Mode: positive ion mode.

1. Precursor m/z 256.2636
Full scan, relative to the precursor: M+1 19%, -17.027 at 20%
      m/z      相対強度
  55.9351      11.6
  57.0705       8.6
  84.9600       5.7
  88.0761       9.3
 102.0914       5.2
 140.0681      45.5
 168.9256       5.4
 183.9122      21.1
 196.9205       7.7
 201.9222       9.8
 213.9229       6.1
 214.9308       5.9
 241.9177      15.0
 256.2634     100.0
Ion C16H34NO+, likely [M+H]+ of C16H33NO; structure open. RT = 3.2 min CE 40.

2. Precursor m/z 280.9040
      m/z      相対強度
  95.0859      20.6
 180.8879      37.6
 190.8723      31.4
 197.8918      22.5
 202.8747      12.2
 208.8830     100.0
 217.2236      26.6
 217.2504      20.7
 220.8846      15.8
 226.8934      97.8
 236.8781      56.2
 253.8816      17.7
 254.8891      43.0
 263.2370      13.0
Reads as inorganic or metal-containing ion. The spectrum may be mixed. RT = 3.2 min CE 40.

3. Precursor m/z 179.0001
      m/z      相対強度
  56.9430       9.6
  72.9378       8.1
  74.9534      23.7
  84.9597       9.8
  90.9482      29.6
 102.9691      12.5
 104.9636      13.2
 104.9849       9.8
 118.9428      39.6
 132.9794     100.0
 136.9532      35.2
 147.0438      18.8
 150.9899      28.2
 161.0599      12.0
Reads as inorganic or metal-containing ion. The spectrum may be mixed. RT = 3.2 min CE 40.

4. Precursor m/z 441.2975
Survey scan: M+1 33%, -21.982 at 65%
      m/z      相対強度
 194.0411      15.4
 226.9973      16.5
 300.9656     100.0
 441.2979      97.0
Composition C26H42NaO4+; not identified further. This ion alone may not settle the call. Some main peaks are unassigned, so the spectrum may be mixed. RT = 3.2 min CE 40.

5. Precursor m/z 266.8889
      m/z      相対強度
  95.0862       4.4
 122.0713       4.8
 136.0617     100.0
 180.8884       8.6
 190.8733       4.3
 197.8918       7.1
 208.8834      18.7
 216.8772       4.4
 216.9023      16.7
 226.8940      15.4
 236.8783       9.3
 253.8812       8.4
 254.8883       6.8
Reads as inorganic or metal-containing ion. The spectrum may be mixed. RT = 3.2 min CE 40.

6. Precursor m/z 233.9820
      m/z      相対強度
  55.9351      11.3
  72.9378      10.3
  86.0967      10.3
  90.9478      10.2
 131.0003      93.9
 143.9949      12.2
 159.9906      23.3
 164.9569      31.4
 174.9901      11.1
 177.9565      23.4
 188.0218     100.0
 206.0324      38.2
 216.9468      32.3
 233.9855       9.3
Reads as inorganic or metal-containing ion. The spectrum may be mixed. RT = 3.2 min CE 40.

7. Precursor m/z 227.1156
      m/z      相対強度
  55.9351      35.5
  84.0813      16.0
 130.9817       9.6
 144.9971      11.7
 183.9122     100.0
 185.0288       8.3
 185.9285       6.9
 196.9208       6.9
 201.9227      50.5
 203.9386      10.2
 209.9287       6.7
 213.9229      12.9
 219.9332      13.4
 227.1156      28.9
Composition C12H16N2NaO+; not identified further. This ion alone may not settle the call. Some main peaks are unassigned, so the spectrum may be mixed. The spectrum may be mixed. RT = 3.2 min CE 40.

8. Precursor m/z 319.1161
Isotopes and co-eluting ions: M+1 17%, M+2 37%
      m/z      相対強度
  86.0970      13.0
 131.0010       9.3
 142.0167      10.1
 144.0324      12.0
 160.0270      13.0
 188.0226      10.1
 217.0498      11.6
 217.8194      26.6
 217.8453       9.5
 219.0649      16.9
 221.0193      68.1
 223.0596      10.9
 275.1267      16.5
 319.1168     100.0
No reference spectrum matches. No formula scored well. Precursor loses CO2 to 275.1267. Low-mass fragments fit 86.0970 C5H12N+. RT = 3.2 min CE 40.

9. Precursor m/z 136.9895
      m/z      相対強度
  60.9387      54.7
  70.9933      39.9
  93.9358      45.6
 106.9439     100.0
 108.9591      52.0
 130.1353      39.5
Reads as inorganic or metal-containing ion. The spectrum may be mixed. RT = 3.2 min CE 40.

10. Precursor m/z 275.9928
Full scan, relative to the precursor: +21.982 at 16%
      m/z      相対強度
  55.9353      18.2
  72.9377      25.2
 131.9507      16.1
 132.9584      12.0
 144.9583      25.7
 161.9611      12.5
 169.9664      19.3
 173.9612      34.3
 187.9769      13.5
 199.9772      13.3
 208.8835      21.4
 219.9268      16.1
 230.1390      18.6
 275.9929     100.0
Reads as inorganic or metal-containing ion. RT = 3.2 min CE 40.

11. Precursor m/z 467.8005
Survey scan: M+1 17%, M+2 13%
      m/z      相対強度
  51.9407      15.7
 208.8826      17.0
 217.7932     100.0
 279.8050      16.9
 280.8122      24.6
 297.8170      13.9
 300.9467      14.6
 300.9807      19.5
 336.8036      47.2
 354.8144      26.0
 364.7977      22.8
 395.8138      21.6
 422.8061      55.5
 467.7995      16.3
Reads as inorganic or metal-containing ion. RT = 3.2 min CE 40.

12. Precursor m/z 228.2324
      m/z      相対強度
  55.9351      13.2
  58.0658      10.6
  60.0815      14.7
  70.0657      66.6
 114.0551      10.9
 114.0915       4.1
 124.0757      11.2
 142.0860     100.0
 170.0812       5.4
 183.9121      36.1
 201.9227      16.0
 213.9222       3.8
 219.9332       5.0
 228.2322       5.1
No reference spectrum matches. No formula scored well. Low-mass fragments fit 70.0657 C4H8N+, 60.0815 C3H10N+, 58.0658 C3H8N+. The spectrum may be mixed. RT = 3.2 min CE 40.

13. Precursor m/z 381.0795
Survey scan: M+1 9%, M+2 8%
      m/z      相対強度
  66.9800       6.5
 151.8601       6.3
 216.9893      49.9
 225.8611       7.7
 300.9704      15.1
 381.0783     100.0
Reads as inorganic or metal-containing ion. RT = 3.2 min CE 40.

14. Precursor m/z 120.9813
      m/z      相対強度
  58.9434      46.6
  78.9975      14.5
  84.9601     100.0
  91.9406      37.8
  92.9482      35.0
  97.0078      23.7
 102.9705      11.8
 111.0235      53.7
Reads as inorganic or metal-containing ion. The spectrum may be mixed. RT = 3.2 min CE 40.

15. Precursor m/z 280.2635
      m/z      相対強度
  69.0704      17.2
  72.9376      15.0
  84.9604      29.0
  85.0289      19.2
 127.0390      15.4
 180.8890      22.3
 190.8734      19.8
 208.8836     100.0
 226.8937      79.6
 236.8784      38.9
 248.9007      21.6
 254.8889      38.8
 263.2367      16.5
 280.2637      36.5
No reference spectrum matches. No formula scored well. Low-mass fragments fit 69.0704 C5H9+. The spectrum may be mixed. RT = 3.2 min CE 40.

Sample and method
Source: Triticum aestivum
Mass spectrometer: Thermo Q Exactive HF-X Orbitrap
Sample metadata: strain: Zhengmai 7698; material: grain; extract: 80% methanol; method: positive polarity, C18; chromatography: Reversed phase; Thermo Hypersil GOLD C18 (100 x 2.1mm, 1.9um); cultivar: ZM7698
Project: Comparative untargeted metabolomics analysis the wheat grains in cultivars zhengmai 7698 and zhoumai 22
